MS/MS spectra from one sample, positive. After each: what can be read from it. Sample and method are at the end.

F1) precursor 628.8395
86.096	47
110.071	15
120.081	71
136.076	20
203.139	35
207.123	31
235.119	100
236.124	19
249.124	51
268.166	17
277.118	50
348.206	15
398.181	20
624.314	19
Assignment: By mass alone: 120.081 C8H10N+, 110.071 C5H8N3+, 86.096 C5H12N+. Possible markers: 120.081 (phenylalanine immonium), 110.071 (histidine immonium), 86.096 (leucine or isoleucine immonium). Eluted at 4.2 min.

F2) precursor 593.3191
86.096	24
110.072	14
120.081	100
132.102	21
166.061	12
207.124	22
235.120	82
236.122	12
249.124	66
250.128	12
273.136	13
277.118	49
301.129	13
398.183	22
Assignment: By mass alone: 120.081 C8H10N+, 86.096 C5H12N+. Possible markers: 120.081 (phenylalanine immonium), 86.096 (leucine or isoleucine immonium). Eluted at 4.2 min.

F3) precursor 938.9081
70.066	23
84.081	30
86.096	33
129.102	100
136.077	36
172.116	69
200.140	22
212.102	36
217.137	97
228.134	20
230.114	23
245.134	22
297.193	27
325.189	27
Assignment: By mass alone: 136.077 C8H10NO+, 129.102 C6H13N2O+, 86.096 C5H12N+, 84.081 C5H10N+, 70.066 C4H8N+. Possible markers: 136.077 (tyrosine immonium), 86.096 (leucine or isoleucine immonium), 84.081 (lysine or pipecolate immonium). Eluted at 4.3 min.

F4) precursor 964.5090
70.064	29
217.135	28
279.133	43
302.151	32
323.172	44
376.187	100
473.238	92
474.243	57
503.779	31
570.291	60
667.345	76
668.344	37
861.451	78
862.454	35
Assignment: By mass alone: 70.064 C4H8N+. Possible markers: 70.064 (proline immonium). Eluted at 4.3 min.

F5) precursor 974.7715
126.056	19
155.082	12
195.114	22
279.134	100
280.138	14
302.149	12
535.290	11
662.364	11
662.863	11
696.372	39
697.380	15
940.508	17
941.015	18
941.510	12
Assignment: By mass alone: 126.056 C6H8NO2+. Eluted at 4.4 min.

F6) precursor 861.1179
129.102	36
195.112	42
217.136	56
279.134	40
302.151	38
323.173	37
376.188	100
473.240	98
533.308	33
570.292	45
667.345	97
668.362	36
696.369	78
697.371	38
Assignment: No confident match or formula. Eluted at 4.5 min.

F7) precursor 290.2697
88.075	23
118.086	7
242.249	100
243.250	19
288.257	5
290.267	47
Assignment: Tentative composition C16H36NO3+. Estimated probability 0.50. Eluted at 5.4 min.
Structure candidates for C16H36NO3 [M]+, most likely first: 43% dodecyl-hydroxy-bis(2-hydroxyethyl)azanium, CCCCCCCCCCCC[N+](O)(CCO)CCO | 57% other
Peak assignments: 88.075 C4H10NO+ | 118.086 C5H12NO2+ | 242.249 C15H32NO+ loss of CH4O2 | 290.267 precursor

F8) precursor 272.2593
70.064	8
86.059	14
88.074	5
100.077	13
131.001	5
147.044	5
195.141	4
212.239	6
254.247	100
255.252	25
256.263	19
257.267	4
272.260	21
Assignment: Tentative composition C16H34NO2+. A better scan would help confirm this. Estimated probability 0.80. Eluted at 5.4 min.
Structure candidates for C16H33NO2 [M+H]+, most likely first: 22% 2-(Dodecyldimethylammonio)acetate, CCCCCCCCCCCC[N+](C)(C)CC(=O)[O-] | 78% other
Peak assignments: 254.247 C16H32NO+ loss of H2O | 272.260 precursor

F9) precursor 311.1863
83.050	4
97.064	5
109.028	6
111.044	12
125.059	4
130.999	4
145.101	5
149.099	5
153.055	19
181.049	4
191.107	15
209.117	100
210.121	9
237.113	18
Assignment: Likely formula C17H26O5 ([M+H]+, ion C17H27O5+). Estimated probability 0.89. Eluted at 5.5 min.
Peak assignments: 83.050 C5H7O+ | 97.064 C6H9O+ | 109.028 C6H5O2+ | 111.044 C6H7O2+ | 125.059 C7H9O2+ | 145.101 C11H13+ | 153.055 C8H9O3+ | 191.107 C12H15O2+ | 209.117 C12H17O3+ | 237.113 C13H17O4+ loss of C4H10O

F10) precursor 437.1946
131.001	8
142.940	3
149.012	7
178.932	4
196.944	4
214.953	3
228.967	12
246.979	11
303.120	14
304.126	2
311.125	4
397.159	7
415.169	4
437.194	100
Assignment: Tentative composition C24H30NaO6+. A better scan would help confirm this. Eluted at 6.1 min.

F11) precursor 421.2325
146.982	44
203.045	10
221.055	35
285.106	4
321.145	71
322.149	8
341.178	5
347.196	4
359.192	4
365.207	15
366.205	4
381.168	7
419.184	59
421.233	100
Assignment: [M+Na]+ of C18H39O7P, probably Tri(butoxyethyl)phosphate, CCCCOCCOP(=O)(OCCOCCCC)OCCOCCCC. Estimated probability 0.88. Eluted at 6.8 min.
Structure candidates for C18H39O7P [M+Na]+, most likely first: 88% Tri(butoxyethyl)phosphate, CCCCOCCOP(=O)(OCCOCCCC)OCCOCCCC | 12% other
Peak assignments: 146.982 C2H5NaO4P+ | 203.045 C6H13NaO4P+ | 221.055 C6H15NaO5P+ | 321.145 C12H27NaO6P+ | 347.196 C15H33NaO5P+ loss of C3H6O2 | 421.233 precursor

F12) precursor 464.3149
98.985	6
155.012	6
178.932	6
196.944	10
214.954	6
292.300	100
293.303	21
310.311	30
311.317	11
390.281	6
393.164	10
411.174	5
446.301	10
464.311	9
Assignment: Probably LPE O-18:2, C23H46NO6P, as [M+H]+. A better scan would help confirm this. Estimated probability 0.84. Eluted at 6.8 min.
Peak assignments: 292.300 C20H38N+ | 310.311 C20H40NO+ | 446.301 C23H45NO5P+ loss of H2O | 464.311 precursor

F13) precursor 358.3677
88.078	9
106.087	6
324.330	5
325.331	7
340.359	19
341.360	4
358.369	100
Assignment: Composition C22H48NO2+; not identified further. A better scan would help confirm this. Estimated probability 0.97. Eluted at 7.0 min.
Peak assignments: 340.359 C22H46NO+ loss of H2O | 358.369 precursor

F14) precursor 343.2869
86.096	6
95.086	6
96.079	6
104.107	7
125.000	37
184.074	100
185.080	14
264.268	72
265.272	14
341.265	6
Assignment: By mass alone: 104.107 C5H14NO+, 95.086 C7H11+, 86.096 C5H12N+. Eluted at 7.1 min.

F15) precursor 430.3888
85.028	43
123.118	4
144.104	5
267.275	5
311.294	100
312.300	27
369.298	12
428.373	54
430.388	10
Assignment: Tentative composition C25H52NO4+. Estimated probability 0.69. Eluted at 7.3 min.
Structure candidates for C25H52NO4 [M]+, most likely first: 21% bis(2-hydroxyethyl)-methyl-(2-octadecanoyloxyethyl)azanium, CCCCCCCCCCCCCCCCCC(=O)OCC[N+](C)(CCO)CCO | 79% other
Peak assignments: 85.028 C4H5O2+ | 311.294 C20H39O2+ | 430.388 precursor

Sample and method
Organism: Homo sapiens
MS platform: maXis
Extract: methanol
Treatment: before tooth brushing
Material: saliva
Time: time point 1
Study: SEED - Saliva Metabolomics
